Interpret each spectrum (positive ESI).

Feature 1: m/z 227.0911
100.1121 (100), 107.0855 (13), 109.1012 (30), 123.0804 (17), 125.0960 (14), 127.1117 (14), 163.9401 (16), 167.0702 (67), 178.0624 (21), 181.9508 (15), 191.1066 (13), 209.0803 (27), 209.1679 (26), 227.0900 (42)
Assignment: Ion C11H15O5+, likely [M+H]+ of C11H14O5; structure open. Confidence 0.78. Retention 1.8 min.
Peak assignments: m/z 107.0855 C8H11+; m/z 109.1012 C8H13+; m/z 123.0804 C8H11O+; m/z 125.0960 C8H13O+; m/z 127.1117 C8H15O+; m/z 167.0702 C9H11O3+; m/z 178.0624 C10H10O3+•; m/z 209.0803 C11H13O4+; m/z 227.0900 C11H15O5+ precursor

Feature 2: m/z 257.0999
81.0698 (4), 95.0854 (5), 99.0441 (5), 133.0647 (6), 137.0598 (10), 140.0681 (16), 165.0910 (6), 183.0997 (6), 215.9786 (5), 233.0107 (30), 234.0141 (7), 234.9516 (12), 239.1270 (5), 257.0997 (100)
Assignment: Best ion formula, uncertain: C10H18NaO6+. This ion alone may not settle the call. Retention 1.8 min.

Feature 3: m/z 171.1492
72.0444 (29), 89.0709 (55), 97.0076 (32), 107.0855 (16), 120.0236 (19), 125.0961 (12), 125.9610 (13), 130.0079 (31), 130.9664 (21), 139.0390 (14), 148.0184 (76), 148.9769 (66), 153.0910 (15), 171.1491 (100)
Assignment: The ion is C9H19N2O+. A better scan would help confirm this. Much of the strong signal is not assigned to this ion. Retention 1.7 min.

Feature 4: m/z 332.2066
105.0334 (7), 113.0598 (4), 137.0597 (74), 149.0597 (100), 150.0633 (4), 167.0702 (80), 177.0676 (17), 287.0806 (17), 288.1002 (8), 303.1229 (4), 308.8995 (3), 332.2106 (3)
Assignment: Ion C16H30NO6+, likely [M+NH4]+ of C16H26O6; structure open. A better scan would help confirm this. Confidence 0.72. Retention 1.6 min.
Peak assignments: m/z 105.0334 C7H5O+; m/z 113.0598 C6H9O2+; m/z 137.0597 C8H9O2+; m/z 149.0597 C9H9O2+; m/z 167.0702 C9H11O3+

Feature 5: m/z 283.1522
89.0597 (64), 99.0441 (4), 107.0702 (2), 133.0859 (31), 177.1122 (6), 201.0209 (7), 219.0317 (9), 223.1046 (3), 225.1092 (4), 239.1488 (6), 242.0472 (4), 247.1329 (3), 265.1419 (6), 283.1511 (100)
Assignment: Losses from the precursor: H2O to 265.1419. Fragments with one fitting formula: 133.0859 C6H13O3+, 99.0441 C5H7O2+, 89.0597 C4H9O2+. Commonly read as 133.0859 (polyethylene glycol unit), 89.0597 (polyethylene glycol unit), though other structures fit. No formula scored well. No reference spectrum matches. Retention 1.8 min.

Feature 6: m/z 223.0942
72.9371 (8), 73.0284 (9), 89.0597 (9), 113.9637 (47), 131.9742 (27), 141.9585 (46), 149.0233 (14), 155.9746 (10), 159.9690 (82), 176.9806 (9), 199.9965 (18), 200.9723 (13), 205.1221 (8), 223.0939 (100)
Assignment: Best ion formula, uncertain: C10H16NaO4+. This ion alone may not settle the call. Much of the strong signal is not assigned to this ion. Retention 1.6 min.

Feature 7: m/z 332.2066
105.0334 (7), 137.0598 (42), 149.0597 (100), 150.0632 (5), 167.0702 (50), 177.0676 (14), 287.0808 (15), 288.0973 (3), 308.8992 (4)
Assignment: Ion C16H30NO6+, likely [M+NH4]+ of C16H26O6; structure open. A better scan would help confirm this. Confidence 0.72. Retention 1.8 min.
Peak assignments: m/z 105.0334 C7H5O+; m/z 137.0598 C8H9O2+; m/z 149.0597 C9H9O2+; m/z 167.0702 C9H11O3+

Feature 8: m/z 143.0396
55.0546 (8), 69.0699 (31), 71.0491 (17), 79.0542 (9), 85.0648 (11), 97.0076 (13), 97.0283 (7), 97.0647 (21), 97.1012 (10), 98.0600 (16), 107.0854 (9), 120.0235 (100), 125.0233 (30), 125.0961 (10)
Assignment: Fragments with one fitting formula: 98.0600 C5H8NO+, 97.0647 C6H9O+, 79.0542 C6H7+, 71.0491 C4H7O+, 69.0699 C5H9+. No formula scored well. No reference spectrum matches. Retention 1.7 min.

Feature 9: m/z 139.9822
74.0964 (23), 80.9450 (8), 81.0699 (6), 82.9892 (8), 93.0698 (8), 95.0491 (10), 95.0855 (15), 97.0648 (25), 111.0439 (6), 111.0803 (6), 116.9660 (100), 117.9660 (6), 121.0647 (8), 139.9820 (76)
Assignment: No formula scored well. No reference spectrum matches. Retention 1.5 min.

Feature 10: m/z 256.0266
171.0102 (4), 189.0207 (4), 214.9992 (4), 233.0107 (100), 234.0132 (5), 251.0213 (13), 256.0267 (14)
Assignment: Likely iron adduct ion: FeC9H14NO4+. Confidence 0.76. Retention 1.7 min.

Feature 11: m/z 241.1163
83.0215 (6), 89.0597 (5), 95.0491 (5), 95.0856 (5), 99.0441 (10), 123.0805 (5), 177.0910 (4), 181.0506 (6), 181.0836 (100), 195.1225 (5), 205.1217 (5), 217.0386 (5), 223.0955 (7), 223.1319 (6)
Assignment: Fragments with one fitting formula: 99.0441 C5H7O2+, 95.0491 C6H7O+. No formula scored well. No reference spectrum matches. Retention 1.6 min.

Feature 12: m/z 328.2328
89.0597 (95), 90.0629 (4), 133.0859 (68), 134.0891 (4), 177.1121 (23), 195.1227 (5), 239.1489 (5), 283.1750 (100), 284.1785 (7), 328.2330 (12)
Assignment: Tentatively CCOCCOCCOCCOCCOCCOCCO (C14H30O7, [M+NH4]+). Class: Organooxygen compounds. Confidence 0.63. Retention 1.6 min.
Candidates for C14H30O7 [M+NH4]+, with the chance of each: CCOCCOCCOCCOCCOCCOCCO (0.63); other (0.37)
Peak assignments: m/z 89.0597 C4H9O2+; m/z 133.0859 C6H13O3+; m/z 177.1121 C8H17O4+; m/z 195.1227 C8H19O5+; m/z 239.1489 C10H23O6+; m/z 283.1750 C12H27O7+; m/z 328.2330 C14H34NO7+ precursor

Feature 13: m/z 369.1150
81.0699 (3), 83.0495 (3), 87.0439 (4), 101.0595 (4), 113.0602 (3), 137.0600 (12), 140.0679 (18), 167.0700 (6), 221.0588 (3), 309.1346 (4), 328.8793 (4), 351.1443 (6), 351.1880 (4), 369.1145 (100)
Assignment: Best ion formula, uncertain: C15H22NaO9+. A better scan would help confirm this. Retention 1.7 min.

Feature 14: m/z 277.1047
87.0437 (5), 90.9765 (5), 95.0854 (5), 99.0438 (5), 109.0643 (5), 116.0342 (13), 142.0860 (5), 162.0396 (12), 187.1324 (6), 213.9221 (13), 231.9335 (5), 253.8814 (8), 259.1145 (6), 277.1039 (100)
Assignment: Best ion formula, uncertain: C13H18NaO5+. A better scan would help confirm this. Retention 1.8 min.

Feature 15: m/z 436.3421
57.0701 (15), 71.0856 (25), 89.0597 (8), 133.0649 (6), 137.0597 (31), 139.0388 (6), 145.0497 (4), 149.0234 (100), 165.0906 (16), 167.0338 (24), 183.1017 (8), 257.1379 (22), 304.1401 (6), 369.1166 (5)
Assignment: Ion C26H46NO4+, likely [M+NH4]+ of C26H42O4; structure open. Class: Benzene and substituted derivatives. Confidence 0.84. Retention 1.6 min.
Candidates for C26H42O4 [M+NH4]+, with the chance of each: Dinonyl phthalate, CCCCCCCCCOC(=O)c1ccccc1C(=O)OCCCCCCCCC (0.11); Octyl decyl phthalate, CCCCCCCCCCOC(=O)c1ccccc1C(=O)OCCCCCCCC (0.05); 1-O-heptyl 2-O-undecyl benzene-1,2-dicarboxylate, CCCCCCCCCCCOC(=O)c1ccccc1C(=O)OCCCCCCC (0.04); bis(2-ethylheptyl) benzene-1,2-dicarboxylate, CCCCCC(CC)COC(=O)c1ccccc1C(=O)OCC(CC)CCCCC (0.03); other (0.77)
Peak assignments: m/z 57.0701 C4H9+; m/z 71.0856 C5H11+; m/z 133.0649 C9H9O+; m/z 137.0597 C8H9O2+; m/z 139.0388 C7H7O3+; m/z 145.0497 C6H9O4+; m/z 149.0234 C8H5O3+; m/z 165.0906 C10H13O2+; m/z 167.0338 C8H7O4+; m/z 183.1017 C10H15O3+

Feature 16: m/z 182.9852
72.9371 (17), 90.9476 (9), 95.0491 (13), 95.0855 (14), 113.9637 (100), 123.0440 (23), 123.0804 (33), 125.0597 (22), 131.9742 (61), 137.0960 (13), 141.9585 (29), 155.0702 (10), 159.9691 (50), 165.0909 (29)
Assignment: Likely iron adduct ion: FeC5H7N2O2+. A better scan would help confirm this. Confidence 0.92. Retention 1.7 min.

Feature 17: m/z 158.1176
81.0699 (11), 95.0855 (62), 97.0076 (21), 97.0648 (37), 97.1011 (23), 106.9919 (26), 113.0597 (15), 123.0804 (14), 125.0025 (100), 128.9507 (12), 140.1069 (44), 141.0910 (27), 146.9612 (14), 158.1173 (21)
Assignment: The ion is C8H16NO2+. Confidence 0.99. Retention 1.6 min.
Peak assignments: m/z 81.0699 C6H9+; m/z 95.0855 C7H11+; m/z 97.0648 C6H9O+; m/z 97.1011 C7H13+; m/z 113.0597 C6H9O2+; m/z 123.0804 C8H11O+; m/z 140.1069 C8H14NO+; m/z 141.0910 C8H13O2+; m/z 158.1173 C8H16NO2+ precursor

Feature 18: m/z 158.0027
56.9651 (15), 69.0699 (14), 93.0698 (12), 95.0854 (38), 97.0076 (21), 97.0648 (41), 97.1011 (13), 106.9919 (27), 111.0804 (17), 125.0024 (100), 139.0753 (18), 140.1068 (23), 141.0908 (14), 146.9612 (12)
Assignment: No formula scored well. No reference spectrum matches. Retention 1.5 min.

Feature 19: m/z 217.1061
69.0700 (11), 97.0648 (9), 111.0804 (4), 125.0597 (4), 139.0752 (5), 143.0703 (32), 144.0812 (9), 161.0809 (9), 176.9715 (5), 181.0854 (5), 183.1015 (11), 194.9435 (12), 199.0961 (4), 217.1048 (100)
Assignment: Losses from the precursor: H2O to 199.0961, 2 H2O to 181.0854. Fragments with one fitting formula: 161.0809 C7H13O4+, 143.0703 C7H11O3+, 125.0597 C7H9O2+, 111.0804 C7H11O+, 97.0648 C6H9O+, 69.0700 C5H9+. No formula scored well. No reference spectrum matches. Retention 1.6 min.

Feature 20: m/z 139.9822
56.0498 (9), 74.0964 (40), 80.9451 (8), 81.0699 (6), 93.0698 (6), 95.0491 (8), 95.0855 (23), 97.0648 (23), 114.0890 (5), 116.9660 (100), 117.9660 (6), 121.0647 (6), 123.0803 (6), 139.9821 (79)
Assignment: No formula scored well. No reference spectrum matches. Retention 1.7 min.

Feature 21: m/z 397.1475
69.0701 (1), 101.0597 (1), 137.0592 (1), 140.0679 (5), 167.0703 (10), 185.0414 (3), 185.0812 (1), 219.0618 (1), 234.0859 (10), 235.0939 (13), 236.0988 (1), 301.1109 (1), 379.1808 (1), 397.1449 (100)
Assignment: [M+Na]+ of C17H26O9; a weak lead is Dihydrosyringin, COc1cc(CCCO)cc(OC)c1OC1OC(CO)C(O)C(O)C1O or something close to it. Confidence 0.50. Retention 1.8 min.
Candidates for C17H26O9 [M+Na]+, with the chance of each: Dihydrosyringin, COc1cc(CCCO)cc(OC)c1OC1OC(CO)C(O)C(O)C1O (0.41); other (0.59)
Peak assignments: m/z 69.0701 C5H9+; m/z 101.0597 C5H9O2+; m/z 137.0592 C8H9O2+; m/z 167.0703 C9H11O3+; m/z 185.0414 C6H10NaO5+; m/z 185.0812 C9H13O4+; m/z 219.0618 C10H12NaO4+; m/z 234.0859 C11H15NaO4+•; m/z 235.0939 C11H16NaO4+; m/z 397.1449 C17H26NaO9+ precursor

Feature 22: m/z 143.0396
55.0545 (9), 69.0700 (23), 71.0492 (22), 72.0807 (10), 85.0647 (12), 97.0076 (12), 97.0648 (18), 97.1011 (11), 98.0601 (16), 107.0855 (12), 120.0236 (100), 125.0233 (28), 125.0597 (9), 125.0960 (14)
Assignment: Fragments with one fitting formula: 98.0601 C5H8NO+, 97.0648 C6H9O+, 71.0492 C4H7O+, 69.0700 C5H9+. No formula scored well. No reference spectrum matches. Retention 1.5 min.

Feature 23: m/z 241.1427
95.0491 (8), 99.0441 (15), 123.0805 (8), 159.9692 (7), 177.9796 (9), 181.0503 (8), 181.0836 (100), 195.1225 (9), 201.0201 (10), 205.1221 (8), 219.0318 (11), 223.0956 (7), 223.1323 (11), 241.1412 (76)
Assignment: Losses from the precursor: H2O to 223.1323. Fragments with one fitting formula: 123.0805 C8H11O+, 99.0441 C5H7O2+, 95.0491 C6H7O+. No formula scored well. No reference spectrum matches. Retention 1.8 min.

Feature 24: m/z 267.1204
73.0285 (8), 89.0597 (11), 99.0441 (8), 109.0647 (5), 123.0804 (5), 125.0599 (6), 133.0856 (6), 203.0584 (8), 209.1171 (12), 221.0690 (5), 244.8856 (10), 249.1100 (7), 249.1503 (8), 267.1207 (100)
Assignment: Ion C12H20NaO5+, likely [M+Na]+ of C12H20O5; structure open. A better scan would help confirm this. Confidence 0.79. Retention 1.8 min.
Peak assignments: m/z 73.0285 C3H5O2+; m/z 89.0597 C4H9O2+; m/z 99.0441 C5H7O2+; m/z 109.0647 C7H9O+; m/z 123.0804 C8H11O+; m/z 125.0599 C7H9O2+; m/z 133.0856 C6H13O3+; m/z 209.1171 C12H17O3+; m/z 249.1100 C12H18NaO4+; m/z 267.1207 C12H20NaO5+ precursor

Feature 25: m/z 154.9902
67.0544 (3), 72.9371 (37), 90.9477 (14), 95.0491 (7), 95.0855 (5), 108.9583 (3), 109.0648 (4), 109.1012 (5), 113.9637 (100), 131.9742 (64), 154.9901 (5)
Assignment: Likely inorganic or metal-containing ion. Confidence 0.80. Retention 1.8 min.

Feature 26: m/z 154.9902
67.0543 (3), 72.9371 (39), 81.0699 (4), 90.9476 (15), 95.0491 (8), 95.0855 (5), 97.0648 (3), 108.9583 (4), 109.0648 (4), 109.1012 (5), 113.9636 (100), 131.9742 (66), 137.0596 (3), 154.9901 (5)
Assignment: Likely inorganic or metal-containing ion. Confidence 0.80. Retention 1.6 min.

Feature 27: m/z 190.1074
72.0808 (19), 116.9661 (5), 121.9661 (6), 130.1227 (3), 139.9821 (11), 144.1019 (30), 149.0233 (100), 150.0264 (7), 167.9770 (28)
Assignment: The ion is C8H16NO4+. Much of the strong signal is not assigned to this ion. Retention 1.5 min.

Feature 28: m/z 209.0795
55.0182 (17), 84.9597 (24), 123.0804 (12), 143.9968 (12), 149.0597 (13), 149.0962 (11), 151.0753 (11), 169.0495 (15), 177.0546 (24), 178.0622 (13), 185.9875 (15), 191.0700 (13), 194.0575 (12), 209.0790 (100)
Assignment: Losses from the precursor: H2O to 191.0700. Fragments with one fitting formula: 169.0495 C8H9O4+, 149.0962 C10H13O+, 123.0804 C8H11O+, 55.0182 C3H3O+. No formula scored well. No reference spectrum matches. Retention 1.7 min.

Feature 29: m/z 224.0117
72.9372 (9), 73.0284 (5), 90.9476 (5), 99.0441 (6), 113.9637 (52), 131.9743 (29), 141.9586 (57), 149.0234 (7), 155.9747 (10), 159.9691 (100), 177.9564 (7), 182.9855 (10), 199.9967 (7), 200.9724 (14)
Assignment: Likely iron adduct ion: FeC7H10N3O2+. Confidence 0.86. Retention 1.7 min.

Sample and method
MS platform: Q Exactive
Preparation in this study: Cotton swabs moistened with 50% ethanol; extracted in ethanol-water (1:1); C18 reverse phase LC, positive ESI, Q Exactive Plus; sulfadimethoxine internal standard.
Run type: pooled QC
Method: C18 positive ESI Q Exactive Plus
Project: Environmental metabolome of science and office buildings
